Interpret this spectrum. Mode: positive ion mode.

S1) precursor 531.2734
126.0222 <100>[C2H8NO3S+]  345.1451 <70>[C13H26N2NaO5S+]  85.0286 <56>[C4H5O2+]  60.0813 <21>[C3H10N+]  406.2589 <19>  119.0858 <19>[C9H11+]  185.1327 <17>[C14H17+]  144.1022 <17>[C7H14NO2+]  148.0041 <16>  245.1542 <16>[C16H21O2+]  147.0807 <15>[C10H11O+]  105.0699 <14>[C8H9+]  107.0857 <14>[C8H11+]  133.1013 <13>[C10H13+]
Call: Likely formula C23H44N2O8S ([M+Na]+, ion C23H44N2NaO8S+). Class: Fatty Acyls. This ion alone may not settle the call. Estimated probability 0.85. Observed at 196 s.

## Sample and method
Organism: Mus musculus
Instrument: Q Exactive
Material: feces
Method: C18 positive mode DDA Q Exactive
Study: Maternal Infant Mouse Antibiotics
Repository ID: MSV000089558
